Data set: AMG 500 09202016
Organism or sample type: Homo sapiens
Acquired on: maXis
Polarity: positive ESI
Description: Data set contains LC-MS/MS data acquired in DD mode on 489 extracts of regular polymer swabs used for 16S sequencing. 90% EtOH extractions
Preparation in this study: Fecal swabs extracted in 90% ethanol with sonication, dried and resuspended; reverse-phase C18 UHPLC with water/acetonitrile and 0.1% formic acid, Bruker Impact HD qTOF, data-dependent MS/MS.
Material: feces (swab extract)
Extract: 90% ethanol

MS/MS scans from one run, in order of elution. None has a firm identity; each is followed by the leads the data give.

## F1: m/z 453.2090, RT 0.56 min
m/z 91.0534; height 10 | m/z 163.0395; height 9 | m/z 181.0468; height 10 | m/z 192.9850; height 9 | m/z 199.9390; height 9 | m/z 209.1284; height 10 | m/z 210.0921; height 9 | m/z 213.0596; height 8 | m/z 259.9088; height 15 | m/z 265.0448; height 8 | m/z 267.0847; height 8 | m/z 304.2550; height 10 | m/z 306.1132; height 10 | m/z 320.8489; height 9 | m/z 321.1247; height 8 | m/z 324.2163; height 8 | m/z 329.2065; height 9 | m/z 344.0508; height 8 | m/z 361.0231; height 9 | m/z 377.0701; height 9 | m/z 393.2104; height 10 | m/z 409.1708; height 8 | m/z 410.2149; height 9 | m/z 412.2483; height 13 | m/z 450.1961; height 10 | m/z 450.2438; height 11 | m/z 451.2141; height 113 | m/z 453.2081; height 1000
Small ions: 91.0534 C7H7+. No confident formula. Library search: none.

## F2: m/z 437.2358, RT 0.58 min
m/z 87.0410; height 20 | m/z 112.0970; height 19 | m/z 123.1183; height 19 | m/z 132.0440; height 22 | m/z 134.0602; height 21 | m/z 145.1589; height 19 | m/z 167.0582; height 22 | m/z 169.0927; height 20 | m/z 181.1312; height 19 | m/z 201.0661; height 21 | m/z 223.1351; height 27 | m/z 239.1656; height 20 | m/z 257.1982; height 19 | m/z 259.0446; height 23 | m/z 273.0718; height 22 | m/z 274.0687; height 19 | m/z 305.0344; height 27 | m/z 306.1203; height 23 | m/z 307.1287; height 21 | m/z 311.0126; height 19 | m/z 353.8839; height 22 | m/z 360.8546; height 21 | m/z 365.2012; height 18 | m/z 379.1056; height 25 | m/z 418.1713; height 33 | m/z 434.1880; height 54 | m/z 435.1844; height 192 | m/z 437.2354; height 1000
Best ion formula, uncertain: C18H38NaO10+. This ion alone may not settle the call.

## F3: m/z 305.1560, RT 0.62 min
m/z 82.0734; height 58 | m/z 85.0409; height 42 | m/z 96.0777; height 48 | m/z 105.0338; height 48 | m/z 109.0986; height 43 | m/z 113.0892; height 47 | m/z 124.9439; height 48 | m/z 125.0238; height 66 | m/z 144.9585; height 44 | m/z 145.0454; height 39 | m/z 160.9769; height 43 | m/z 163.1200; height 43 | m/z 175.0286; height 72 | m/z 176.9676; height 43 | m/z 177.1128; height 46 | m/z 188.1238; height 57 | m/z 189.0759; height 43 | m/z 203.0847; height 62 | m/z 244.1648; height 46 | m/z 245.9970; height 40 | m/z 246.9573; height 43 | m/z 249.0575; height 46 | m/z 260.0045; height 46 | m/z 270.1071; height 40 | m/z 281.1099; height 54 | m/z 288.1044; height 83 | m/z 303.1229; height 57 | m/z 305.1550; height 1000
Ion formula C12H26NaO7+; adduct and structure open. This ion alone may not settle the call.

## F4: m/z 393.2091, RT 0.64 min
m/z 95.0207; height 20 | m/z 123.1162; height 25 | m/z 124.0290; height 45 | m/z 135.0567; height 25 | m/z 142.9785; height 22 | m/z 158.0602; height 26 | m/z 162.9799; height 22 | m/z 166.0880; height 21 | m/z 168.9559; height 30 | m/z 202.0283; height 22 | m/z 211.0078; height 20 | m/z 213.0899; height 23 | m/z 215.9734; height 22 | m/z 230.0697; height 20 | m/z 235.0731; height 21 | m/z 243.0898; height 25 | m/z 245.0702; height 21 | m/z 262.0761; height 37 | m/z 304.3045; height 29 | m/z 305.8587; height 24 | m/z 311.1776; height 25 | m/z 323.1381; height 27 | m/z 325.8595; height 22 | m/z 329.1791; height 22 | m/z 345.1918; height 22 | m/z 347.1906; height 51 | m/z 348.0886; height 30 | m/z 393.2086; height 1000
Best ion formula, uncertain: C16H34NaO9+. This ion alone may not settle the call.

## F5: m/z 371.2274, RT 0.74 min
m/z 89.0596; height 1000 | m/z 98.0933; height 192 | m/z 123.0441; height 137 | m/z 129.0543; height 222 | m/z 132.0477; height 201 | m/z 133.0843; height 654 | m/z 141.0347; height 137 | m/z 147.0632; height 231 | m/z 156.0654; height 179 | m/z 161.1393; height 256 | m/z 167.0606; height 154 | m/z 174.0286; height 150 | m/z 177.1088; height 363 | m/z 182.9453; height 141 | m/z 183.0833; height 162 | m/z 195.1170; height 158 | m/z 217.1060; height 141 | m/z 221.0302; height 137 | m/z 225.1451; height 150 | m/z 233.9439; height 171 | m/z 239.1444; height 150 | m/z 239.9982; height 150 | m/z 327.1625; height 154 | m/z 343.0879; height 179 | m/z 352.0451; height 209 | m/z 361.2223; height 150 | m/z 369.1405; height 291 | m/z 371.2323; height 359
Best ion formula, uncertain: C16H35O9+. Some main peaks are unassigned, so the spectrum may be mixed.

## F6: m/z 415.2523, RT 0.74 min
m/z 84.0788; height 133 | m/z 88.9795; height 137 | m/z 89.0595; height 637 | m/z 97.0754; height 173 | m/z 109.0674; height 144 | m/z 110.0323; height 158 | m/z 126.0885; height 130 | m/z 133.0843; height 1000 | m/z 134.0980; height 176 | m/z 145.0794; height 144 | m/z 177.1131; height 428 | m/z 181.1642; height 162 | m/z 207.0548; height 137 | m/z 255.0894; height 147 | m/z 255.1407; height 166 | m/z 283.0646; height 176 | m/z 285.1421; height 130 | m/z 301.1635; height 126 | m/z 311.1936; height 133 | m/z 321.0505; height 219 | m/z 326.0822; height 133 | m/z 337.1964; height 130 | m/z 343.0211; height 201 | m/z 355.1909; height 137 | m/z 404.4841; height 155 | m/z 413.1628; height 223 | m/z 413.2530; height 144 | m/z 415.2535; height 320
Small ions: 97.0754 C5H9N2+, 89.0595 C4H9O2+. No confident formula. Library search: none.

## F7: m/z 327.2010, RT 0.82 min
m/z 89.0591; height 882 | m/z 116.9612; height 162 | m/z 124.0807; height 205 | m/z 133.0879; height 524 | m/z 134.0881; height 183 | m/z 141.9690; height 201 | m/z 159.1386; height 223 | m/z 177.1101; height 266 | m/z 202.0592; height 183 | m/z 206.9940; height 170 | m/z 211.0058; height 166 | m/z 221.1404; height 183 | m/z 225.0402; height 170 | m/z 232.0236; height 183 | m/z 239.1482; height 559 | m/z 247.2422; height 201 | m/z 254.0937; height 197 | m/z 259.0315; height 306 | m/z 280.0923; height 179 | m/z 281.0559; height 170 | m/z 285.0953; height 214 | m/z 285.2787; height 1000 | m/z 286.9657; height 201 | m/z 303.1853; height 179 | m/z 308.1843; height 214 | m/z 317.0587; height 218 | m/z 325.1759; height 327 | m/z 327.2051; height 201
Best ion formula, uncertain: C14H31O8+. Some main peaks are unassigned, so the spectrum may be mixed.

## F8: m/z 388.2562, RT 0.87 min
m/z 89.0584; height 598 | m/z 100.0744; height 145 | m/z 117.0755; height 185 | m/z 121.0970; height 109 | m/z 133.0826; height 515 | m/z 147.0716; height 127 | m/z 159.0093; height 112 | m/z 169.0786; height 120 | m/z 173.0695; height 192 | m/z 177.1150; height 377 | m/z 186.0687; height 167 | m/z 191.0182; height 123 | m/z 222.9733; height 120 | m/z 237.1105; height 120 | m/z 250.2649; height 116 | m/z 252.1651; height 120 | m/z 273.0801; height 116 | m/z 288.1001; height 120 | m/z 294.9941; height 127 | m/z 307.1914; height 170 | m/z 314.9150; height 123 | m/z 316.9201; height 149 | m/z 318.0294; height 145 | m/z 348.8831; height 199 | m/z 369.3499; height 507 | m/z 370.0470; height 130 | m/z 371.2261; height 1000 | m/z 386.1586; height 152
Best ion formula, uncertain: C20H35N3NaO3+.
